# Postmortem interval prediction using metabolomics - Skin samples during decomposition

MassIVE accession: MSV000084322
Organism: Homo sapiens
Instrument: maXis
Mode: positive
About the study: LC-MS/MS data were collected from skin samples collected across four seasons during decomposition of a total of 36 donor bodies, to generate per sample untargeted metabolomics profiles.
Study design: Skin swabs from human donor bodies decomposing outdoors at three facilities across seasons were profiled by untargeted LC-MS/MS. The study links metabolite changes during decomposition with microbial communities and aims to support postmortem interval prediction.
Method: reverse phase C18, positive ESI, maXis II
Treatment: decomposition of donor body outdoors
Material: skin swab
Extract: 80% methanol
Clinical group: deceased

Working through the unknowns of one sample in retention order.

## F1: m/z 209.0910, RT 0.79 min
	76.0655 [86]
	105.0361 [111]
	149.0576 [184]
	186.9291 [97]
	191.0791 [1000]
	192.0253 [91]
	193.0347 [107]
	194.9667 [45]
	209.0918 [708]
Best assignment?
Ion formula probably C10H13N2O3+. The call may need more than this one scan.

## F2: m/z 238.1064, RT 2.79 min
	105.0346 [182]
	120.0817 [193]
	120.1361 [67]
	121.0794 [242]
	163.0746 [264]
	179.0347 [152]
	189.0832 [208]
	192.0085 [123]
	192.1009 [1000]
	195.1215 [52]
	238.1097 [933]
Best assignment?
Ion formula probably C12H16NO4+. Confidence 0.65.
Peaks:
- m/z 105.0346 C7H5O+ loss of C5H11NO3
- m/z 120.0817 C8H10N+ loss of C4H6O4
- m/z 163.0746 C10H11O2+ loss of C2H5NO2
- m/z 179.0347 C9H7O4+ loss of C3H9N
- m/z 192.1009 C11H14NO2+ loss of CH2O2
- m/z 238.1097 C12H16NO4+ (precursor)
Structure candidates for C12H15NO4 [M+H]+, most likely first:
- N-lactoyl-phenylalanine, CC(O)C(=O)NC(Cc1ccccc1)C(=O)O: 0.13
- COc1cc2c(cc1OC)CC(C(=O)O)NC2: 0.03
- none of these: 0.84

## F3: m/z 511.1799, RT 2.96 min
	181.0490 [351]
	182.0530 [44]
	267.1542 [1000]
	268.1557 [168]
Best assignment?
Likely formula C24H30O12 ([M+H]+, ion C24H31O12+). Much of the strong signal is not assigned to this ion.

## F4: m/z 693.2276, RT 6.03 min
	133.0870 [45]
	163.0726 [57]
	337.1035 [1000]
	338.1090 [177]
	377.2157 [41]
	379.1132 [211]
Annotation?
Tentative formulas, best first: C38H38NaO11+ 0.11. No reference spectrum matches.
